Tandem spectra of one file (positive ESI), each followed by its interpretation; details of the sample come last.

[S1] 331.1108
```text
300.086(11.6)
286.067(10.7)
283.100(7.1)
281.095(6.1) = C13H17N2O3S+ (loss of C4H2)
274.098(17.8)
268.058(9.1)
265.091(5.6)
252.076(5.7)
250.048(6.0)
247.085(19.7) = C16H11N2O+ (loss of CH8O2S)
238.078(17.0)
237.074(7.8) = C16H13S+ (loss of CH6N2O3)
232.078(21.8) = C13H14NOS+ (loss of C4H5NO2)
229.074(5.8) = C16H9N2+ (loss of CH10O3S)
224.079(7.4)
223.074(11.8) = C15H11O2+ (loss of C2H8N2OS)
194.063(8.3) = C10H12NOS+ (loss of C7H7NO2)
193.057(6.2)
184.050(5.5)
178.049(7.3) = C9H8NO3+ (loss of C8H11NS)
165.054(6.8) = C9H9O3+ (loss of C8H10N2S)
147.040(6.8)
136.075(11.6) = C8H10NO+ (loss of C9H9NO2S)
121.083(9.6)
120.080(100.0) = C8H10N+
108.053(8.4)
107.049(81.7) = C7H7O+
103.053(8.0) = C8H7+
```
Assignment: C17H19N2O3S+; most likely C17H18N2O3S as [M+H]+. No structure assigned. Estimated probability 0.75. Elutes at 142 s.

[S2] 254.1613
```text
254.161(9.3) = precursor
196.116(8.1)
195.112(100.0) = C10H15N2O2+ (loss of CH5N3)
194.129(4.5) = C10H16N3O+ (loss of CH4N2O)
167.117(24.9) = C9H15N2O+ (loss of C2H5N3O)
125.070(21.0) = C6H9N2O+ (loss of C5H11N3O)
98.059(8.3) = C5H8NO+ (loss of C6H12N4O)
```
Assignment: [M+H]+ of C11H19N5O2; a weak lead is Verpacamide A, NC(N)=NCCCC1NC(=O)C2CCCN2C1=O or something close to it. Likely class: Carboxylic acids and derivatives. Estimated probability 0.68. Elutes at 25 s.
Possible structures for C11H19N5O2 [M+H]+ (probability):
  Verpacamide A, NC(N)=NCCCC1NC(=O)C2CCCN2C1=O, p=0.68
  something else, p=0.32

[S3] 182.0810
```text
147.043(14.9) = C9H7O2+ (loss of H2O + NH3)
137.077(6.4)
136.075(80.3) = C8H10NO+ tyrosine immonium
123.043(53.6) = C7H7O2+ (loss of C2H5NO)
120.051(5.6)
119.048(72.4) = C8H7O+ (loss of CH5NO2)
118.064(12.6) = C8H8N+ (loss of CH2O2 + H2O)
109.064(6.1) = C7H9O+ (piece *Cc1ccc(O)cc1)
107.049(28.3) = C7H7O+ hydroxybenzyl
103.055(4.9) = C8H7+ (loss of CH5NO3)
95.049(48.1) = C6H7O+ (piece *c1ccc(O)cc1)
92.056(6.3)
91.054(100.0) = C7H7+ benzyl/tropylium
```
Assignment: [M+H]+ of C9H11NO3, probably Tyrosine, NC(Cc1ccc(O)cc1)C(=O)O. Likely class: Carboxylic acids and derivatives. Estimated probability 0.90. Elutes at 21 s.
Possible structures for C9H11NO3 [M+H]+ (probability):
  Tyrosine, NC(Cc1ccc(O)cc1)C(=O)O, p=0.90
  something else, p=0.10

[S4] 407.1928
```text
407.190(9.1) = precursor
390.167(10.9) = C19H24N3O6+ (loss of NH3)
310.140(17.1)
294.111(5.2) = C18H16NO3+ (loss of CH11N3O3)
293.115(61.8)
292.129(100.0) = C14H18N3O4+ (loss of C5H9NO2)
292.073(4.1)
248.093(8.2)
247.109(45.8)
246.121(8.7) = C13H16N3O2+ (loss of C6H11NO4)
244.129(7.7)
226.117(37.5) = C10H16N3O3+ (loss of C9H11NO3)
209.092(5.2) = C10H13N2O3+ (loss of C9H14N2O3)
202.085(5.4) = C12H12NO2+
198.124(46.5) = C9H16N3O2+
183.085(6.3)
182.079(53.4) = C9H12NO3+
165.053(20.1) = C9H9O3+
157.058(5.3) = C6H9N2O3+
153.101(13.1) = C8H13N2O+
137.076(4.6)
136.074(50.8) = C8H10NO+
129.066(5.4) = C5H9N2O2+
115.086(64.5) = C5H11N2O+
101.070(22.3) = C4H9N2O+
84.043(13.2) = C4H6NO+
83.059(5.5) = C4H7N2+
70.065(26.8) = C4H8N+
```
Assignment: Likely Pro-Gln-Tyr, NC(=O)CCC(NC(=O)C1CCCN1)C(=O)NC(Cc1ccc(O)cc1)C(=O)O or a close isomer (C19H26N4O6, [M+H]+). Likely class: Polypeptides. Estimated probability 0.79. Elutes at 47 s.
Possible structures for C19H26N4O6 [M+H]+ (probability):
  Pro-Gln-Tyr, NC(=O)CCC(NC(=O)C1CCCN1)C(=O)NC(Cc1ccc(O)cc1)C(=O)O, p=0.79
  something else, p=0.21

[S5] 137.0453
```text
137.045(100.0) = precursor
121.064(28.5)
120.042(3.2)
119.035(55.2) = C5H3N4+ (loss of H2O)
111.036(4.5)
110.035(65.2) = C4H4N3O+ (loss of HCN)
107.049(3.0)
105.045(7.8)
103.054(36.9)
95.048(2.9)
94.040(13.1) = C4H4N3+ (loss of HNCO)
93.070(6.6)
92.024(6.9) = C4H2N3+ (loss of CH3NO)
91.054(23.6)
82.039(7.2) = C3H4N3+ (loss of C2HNO)
77.039(6.5)
```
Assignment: [M+H]+ of C5H4N4O, probably Hypoxanthine, Oc1ncnc2nc[nH]c12. Estimated probability 0.82. Elutes at 21 s.
Possible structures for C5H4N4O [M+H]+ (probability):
  Hypoxanthine, Oc1ncnc2nc[nH]c12, p=0.82
  Allopurinol, Oc1ncnc2n[nH]cc12, p=0.05
  something else, p=0.13

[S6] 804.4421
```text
804.443(30.3) = precursor
687.367(17.3)
669.353(17.1)
616.332(9.4)
598.317(19.4)
580.306(7.8)
499.282(7.9)
499.256(7.4)
497.269(12.3)
479.257(7.7)
478.249(15.0)
460.238(9.6)
442.227(9.1)
428.249(24.9)
410.238(7.4)
398.205(7.5)
371.192(11.2)
361.171(14.8)
343.159(7.5)
327.202(41.2)
290.170(7.8)
290.134(7.4)
272.160(7.6)
270.143(8.0)
229.135(9.4)
228.133(100.0) = C10H18N3O3+
211.108(10.5) = C10H15N2O3+
200.136(8.0)
```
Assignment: C34H62N9O13+; most likely C34H61N9O13 as [M+H]+. No structure assigned. Estimated probability 0.81. Elutes at 170 s.
Possible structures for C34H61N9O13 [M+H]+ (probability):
  CC(NC(=O)C(NC(=O)C(CO)NC(=O)C(NC(=O)C(NC(=O)C(CCC(N)=O)NC(=O)C(N)C(C)C)C(C)C)C(C)O)C(C)O)C(=O)NC(C(=O)O)C(C)C (in silico), p=0.13
  something else, p=0.87

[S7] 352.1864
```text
239.102(21.6)
193.096(27.3) = C10H13N2O2+ (loss of C7H13NO3)
183.083(6.2)
182.081(75.8) = C9H12NO3+ (loss of C8H14N2O2)
166.057(4.8)
165.054(55.6) = C9H9O3+ (loss of C8H17N3O2)
147.043(5.9) = C9H7O2+
143.117(7.5) = C7H15N2O+
137.077(7.7)
136.075(100.0) = C8H10NO+
123.043(13.2) = C7H7O2+
119.049(7.4) = C8H7O+
86.096(49.6) = C5H12N+
```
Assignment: [M+H]+ of C17H25N3O5; a weak lead is Leu-Gly-Tyr, CC(C)CC(N)C(=O)NCC(=O)NC(Cc1ccc(O)cc1)C(=O)O or something close to it. Estimated probability 0.51. Elutes at 150 s.
Possible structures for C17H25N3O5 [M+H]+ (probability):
  Leu-Gly-Tyr, CC(C)CC(N)C(=O)NCC(=O)NC(Cc1ccc(O)cc1)C(=O)O, p=0.51
  Ile-Gly-Tyr, CCC(C)C(N)C(=O)NCC(=O)NC(Cc1ccc(O)cc1)C(=O)O, p=0.07
  Gly-Leu-Tyr, CC(C)CC(NC(=O)CN)C(=O)NC(Cc1ccc(O)cc1)C(=O)O, p=0.04
  something else, p=0.38

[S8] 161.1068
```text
155.061(10.6)
145.084(8.8)
144.080(100.0) = C10H10N+ (loss of NH3)
143.072(41.8)
118.068(5.0)
117.068(23.9) = C9H9+ (loss of CH4N2)
116.058(4.2)
115.053(14.7) = C9H7+ (loss of CH6N2)
103.055(5.7) = C8H7+ (loss of C2H6N2)
91.054(7.2) = C7H7+ (loss of C3H6N2)
```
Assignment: [M+H]+ of C10H12N2, probably Tryptamine, NCCc1c[nH]c2ccccc12. Likely class: Indoles and derivatives. Estimated probability 0.83. Elutes at 80 s.
Possible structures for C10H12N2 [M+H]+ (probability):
  Tryptamine, NCCc1c[nH]c2ccccc12, p=0.83
  something else, p=0.17

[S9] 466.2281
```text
296.123(13.5)
286.140(9.2)
285.155(4.8)
279.096(20.2) = C13H15N2O5+ (loss of C8H17N3O2)
263.073(5.8)
262.070(35.2) = C13H12NO5+
261.086(5.8) = C13H13N2O4+
251.102(4.1)
250.117(8.9) = C12H16N3O3+
238.089(4.1)
237.086(30.4) = C11H13N2O4+
233.090(5.3) = C12H13N2O3+
229.117(4.3) = C10H17N2O4+
217.068(5.0)
216.064(33.2) = C12H10NO3+
191.080(8.2) = C10H11N2O2+
182.080(14.7) = C9H12NO3+
171.112(30.8) = C8H15N2O2+
165.053(16.7) = C9H9O3+
144.120(8.7)
143.117(100.0) = C7H15N2O+
136.075(26.3) = C8H10NO+
87.054(9.9) = C3H7N2O+
86.096(19.5) = C5H12N+
```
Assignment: C21H32N5O7+; most likely C21H31N5O7 as [M+H]+. No structure assigned. Likely class: Polypeptides. A better scan would help confirm this. Estimated probability 0.85. Elutes at 162 s.
Possible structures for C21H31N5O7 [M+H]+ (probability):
  CC(C)CC(NC(=O)CN)C(=O)NC(CC(N)=O)C(=O)NC(Cc1ccc(O)cc1)C(=O)O (in silico), p=0.14
  CCC(C)C(NC(=O)CN)C(=O)NC(CC(N)=O)C(=O)NC(Cc1ccc(O)cc1)C(=O)O (in silico), p=0.03
  something else, p=0.83

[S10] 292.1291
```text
189.075(8.0)
188.069(100.0) = C11H10NO2+ (loss of C3H8N2O2)
170.062(13.4)
159.092(18.0) = C10H11N2+ (loss of C4H7NO4)
158.083(5.4)
147.063(5.1)
146.059(55.7) = C9H8NO+ (loss of C5H10N2O3)
145.084(5.3)
144.079(21.0) = C10H10N+ (loss of C4H8N2O4)
143.072(6.0)
132.078(13.6)
130.064(6.3) = C9H8N+ (loss of C5H10N2O4)
118.063(8.7) = C8H8N+ (loss of C6H10N2O4)
```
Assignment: [M+H]+ of C14H17N3O4; a weak lead is NC(CO)C(=O)NC(Cc1c[nH]c2ccccc12)C(=O)O or something close to it. Likely class: Carboxylic acids and derivatives. Estimated probability 0.68. Elutes at 96 s.
Possible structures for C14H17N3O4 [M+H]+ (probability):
  NC(CO)C(=O)NC(Cc1c[nH]c2ccccc12)C(=O)O, p=0.68
  something else, p=0.32

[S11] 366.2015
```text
253.118(25.7) = C12H17N2O4+ (loss of C6H11NO)
207.113(5.3) = C11H15N2O2+ (loss of C7H13NO3)
185.128(12.2) = C9H17N2O2+ (loss of C9H11NO3)
183.083(6.5)
182.080(100.0) = C9H12NO3+ (loss of C9H16N2O2)
166.057(5.0)
165.054(54.5) = C9H9O3+
157.133(43.8) = C8H17N2O+
147.043(7.2) = C9H7O2+
137.078(5.0)
136.075(76.1) = C8H10NO+
123.043(14.4) = C7H7O2+
119.047(5.0)
86.096(65.2) = C5H12N+
```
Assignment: C18H28N3O5+; most likely C18H27N3O5 as [M+H]+. No structure assigned. Likely class: Polypeptides. Estimated probability 1.00. Elutes at 155 s.
Possible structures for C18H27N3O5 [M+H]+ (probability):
  Ile-Ala-Tyr, CCC(C)C(N)C(=O)NC(C)C(=O)NC(Cc1ccc(O)cc1)C(=O)O, p=0.07
  Leu-Ala-Tyr, CC(C)CC(N)C(=O)NC(C)C(=O)NC(Cc1ccc(O)cc1)C(=O)O, p=0.06
  something else, p=0.87

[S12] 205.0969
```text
188.070(15.6) = C11H10NO2+ (loss of NH3)
170.059(17.7) = C11H8NO+ (loss of H2O + NH3)
159.091(16.9) = C10H11N2+ tryptophan immonium
147.061(9.2)
146.059(100.0) = C9H8NO+ (loss of C2H5NO)
144.080(47.5) = C10H10N+ (loss of CH3NO2)
143.072(51.6)
142.065(28.9) = C10H8N+ (loss of CH5NO2)
132.080(34.1) = C9H10N+ (piece *Cc1c[nH]c2ccccc12)
130.064(25.2) = C9H8N+ indolylmethyl (quinolinium)
119.069(6.9)
118.064(96.1) = C8H8N+ (piece *c1c[nH]c2ccccc12)
117.058(14.9)
115.053(22.9) = C9H7+ (loss of C2H6N2O2)
91.055(5.3) = C7H7+ (loss of C4H6N2O2)
```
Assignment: [M+H]+ of C11H12N2O2, probably Tryptophan, NC(Cc1c[nH]c2ccccc12)C(=O)O. Likely class: Indoles and derivatives. Estimated probability 0.72. Elutes at 58 s.
Possible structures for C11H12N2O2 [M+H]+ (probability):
  Tryptophan, NC(Cc1c[nH]c2ccccc12)C(=O)O, p=0.72
  something else, p=0.28

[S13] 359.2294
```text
342.214(4.9)
341.212(6.0)
228.132(7.2) = C10H18N3O3+ (loss of C6H13NO2)
210.125(11.8) = C15H16N+ (loss of CH15N3O5)
201.143(6.9)
200.140(38.9)
184.116(8.5)
183.112(100.0) = C9H15N2O2+ (loss of C7H16N2O3)
182.128(84.6) = C9H16N3O+ (loss of C7H15NO4)
156.122(5.9)
155.117(33.3) = C8H15N2O+
138.091(27.9) = C8H12NO+
132.102(15.4) = C6H14NO2+
129.065(5.6) = C5H9N2O2+
101.071(9.4) = C4H9N2O+
86.095(15.0) = C5H12N+
84.043(20.9) = C4H6NO+
83.061(8.6) = C4H7N2+
72.080(5.2) = C4H10N+
```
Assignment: [M+H]+ of C16H30N4O5; a weak lead is Gln-Val-Leu, CC(C)CC(NC(=O)C(NC(=O)C(N)CCC(N)=O)C(C)C)C(=O)O or something close to it. Likely class: Carboxylic acids and derivatives. Estimated probability 0.52. Elutes at 140 s.
Possible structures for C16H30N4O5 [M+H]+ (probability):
  Gln-Val-Leu, CC(C)CC(NC(=O)C(NC(=O)C(N)CCC(N)=O)C(C)C)C(=O)O, p=0.37
  Gln-Val-Ile, CCC(C)C(NC(=O)C(NC(=O)C(N)CCC(N)=O)C(C)C)C(=O)O, p=0.11
  something else, p=0.52

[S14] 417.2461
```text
417.246(100.0) = precursor
400.218(35.1) = C17H30N5O6+ (loss of NH3)
305.165(6.3)
304.161(60.2)
287.134(40.0)
286.157(4.9)
258.150(5.6)
252.098(5.5)
243.132(8.2)
242.136(9.0)
241.128(50.9) = C10H17N4O3+ (loss of C7H16N2O3)
226.120(8.1)
199.105(15.3)
197.131(9.2)
157.107(5.2) = C6H13N4O+
140.080(10.1) = C6H10N3O+
115.084(4.9)
112.086(18.0) = C5H10N3+
70.064(7.5) = C4H8N+
```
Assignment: [M+H]+ of C17H32N6O6; a weak lead is Arg-Glu-Ile, CCC(C)C(NC(=O)C(CCC(=O)O)NC(=O)C(N)CCCN=C(N)N)C(=O)O or something close to it. Likely class: Polypeptides. Estimated probability 0.51. Elutes at 31 s.
Possible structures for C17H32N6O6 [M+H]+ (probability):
  Arg-Glu-Ile, CCC(C)C(NC(=O)C(CCC(=O)O)NC(=O)C(N)CCCN=C(N)N)C(=O)O, p=0.16
  Arg-Glu-Leu, CC(C)CC(NC(=O)C(CCC(=O)O)NC(=O)C(N)CCCN=C(N)N)C(=O)O, p=0.10
  something else, p=0.74

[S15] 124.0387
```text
124.039(100.0) = precursor
111.030(13.9)
106.028(4.3) = C6H4NO+ (loss of H2O)
97.047(4.9)
96.044(51.4) = C5H6NO+ (loss of CO)
80.049(95.4) = C5H6N+ (loss of CO2)
78.033(47.3) = C5H4N+ (loss of CH2O2)
```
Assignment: [M+H]+ of C6H5NO2, probably nicotinic acid, O=C(O)c1cccnc1. Likely class: Pyridines and derivatives. Estimated probability 0.89. Elutes at 19 s.
Possible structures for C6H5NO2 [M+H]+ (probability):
  nicotinic acid, O=C(O)c1cccnc1, p=0.89
  something else, p=0.11

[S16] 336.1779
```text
320.173(22.8)
293.174(5.0) = C17H25O4+ (loss of HNCO)
292.174(52.2)
276.154(6.0)
275.148(34.6)
261.119(5.5)
233.128(15.3)
193.095(7.5)
188.104(7.7)
182.080(19.0) = C9H12NO3+ (loss of C9H14O2)
169.017(4.9)
165.054(37.9) = C9H9O3+ (loss of C9H17NO2)
157.106(13.9)
147.044(8.6) = C9H7O2+ (loss of C9H19NO3)
140.082(5.1)
137.078(13.3)
136.074(100.0) = C8H10NO+
124.082(4.3)
123.044(7.3) = C7H7O2+
121.062(6.0)
119.047(12.4) = C8H7O+
112.086(9.5)
91.053(6.8) = C7H7+
86.096(7.1) = C5H12N+
70.063(9.6) = C4H8N+
```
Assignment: C18H26NO5+; most likely C18H25NO5 as [M+H]+. No structure assigned. Estimated probability 0.75. Elutes at 168 s.

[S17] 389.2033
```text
258.107(10.2) = C10H16N3O5+ (loss of C6H13NO2)
243.135(41.7)
242.150(30.5) = C11H20N3O3+ (loss of C5H9NO4)
241.085(8.1)
240.098(28.4)
223.074(5.4)
213.089(6.7) = C14H13O2+ (loss of C2H16N4O5)
212.102(24.8) = C9H14N3O3+ (loss of C7H15NO4)
198.129(7.9)
197.129(53.8) = C10H17N2O2+ (loss of C6H12N2O5)
195.075(22.6) = C9H11N2O3+ (loss of C7H18N2O4)
167.081(15.7) = C8H11N2O2+
147.075(23.8) = C5H11N2O3+
132.102(31.4) = C6H14NO2+
130.069(7.4)
129.065(100.0) = C5H9N2O2+
102.054(36.4) = C4H8NO2+
101.069(9.7) = C4H9N2O+
86.096(15.7) = C5H12N+
84.044(47.7) = C4H6NO+
83.061(5.1) = C4H7N2+
```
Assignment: [M+H]+ of C16H28N4O7; a weak lead is Glu-Gln-Leu, CC(C)CC(NC(=O)C(CCC(N)=O)NC(=O)C(N)CCC(=O)O)C(=O)O or something close to it. Likely class: Carboxylic acids and derivatives. Estimated probability 0.51. Elutes at 64 s.
Possible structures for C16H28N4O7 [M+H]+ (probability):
  Glu-Gln-Leu, CC(C)CC(NC(=O)C(CCC(N)=O)NC(=O)C(N)CCC(=O)O)C(=O)O, p=0.24
  Glu-Gln-Ile, CCC(C)C(NC(=O)C(CCC(N)=O)NC(=O)C(N)CCC(=O)O)C(=O)O, p=0.06
  Gln-Glu-Leu, CC(C)CC(NC(=O)C(CCC(=O)O)NC(=O)C(N)CCC(N)=O)C(=O)O, p=0.03
  something else, p=0.67

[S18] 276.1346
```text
205.096(4.7) = C11H13N2O2+ (loss of C3H5NO)
189.074(9.0)
188.071(100.0) = C11H10NO2+ (loss of C3H8N2O)
170.059(9.0) = C11H8NO+ (loss of C3H10N2O2)
159.092(16.5) = C10H11N2+ (loss of C4H7NO3)
147.063(5.4)
146.059(67.8) = C9H8NO+ (loss of C5H10N2O2)
144.080(16.8) = C10H10N+ (loss of C4H8N2O3)
132.080(7.7) = C9H10N+ (loss of C5H8N2O3)
130.065(4.4) = C9H8N+ (loss of C5H10N2O3)
118.064(9.2) = C8H8N+ (loss of C6H10N2O3)
```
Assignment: Likely Alanyl-tryptophan, CC(N)C(=O)NC(Cc1c[nH]c2ccccc12)C(=O)O or a close isomer (C14H17N3O3, [M+H]+). Likely class: Carboxylic acids and derivatives. Estimated probability 0.71. Elutes at 107 s.
Possible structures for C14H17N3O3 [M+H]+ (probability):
  Alanyl-tryptophan, CC(N)C(=O)NC(Cc1c[nH]c2ccccc12)C(=O)O, p=0.71
  something else, p=0.29

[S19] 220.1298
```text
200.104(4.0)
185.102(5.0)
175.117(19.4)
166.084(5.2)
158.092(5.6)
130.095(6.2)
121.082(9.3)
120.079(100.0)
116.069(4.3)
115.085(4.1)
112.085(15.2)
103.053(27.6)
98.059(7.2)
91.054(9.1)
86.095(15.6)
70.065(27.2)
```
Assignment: Tentative composition C8H18N3O4+. May be an in-source fragment. Elutes at 171 s.

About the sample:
Organism or sample type: Mus musculus
Instrument: impact
Preparation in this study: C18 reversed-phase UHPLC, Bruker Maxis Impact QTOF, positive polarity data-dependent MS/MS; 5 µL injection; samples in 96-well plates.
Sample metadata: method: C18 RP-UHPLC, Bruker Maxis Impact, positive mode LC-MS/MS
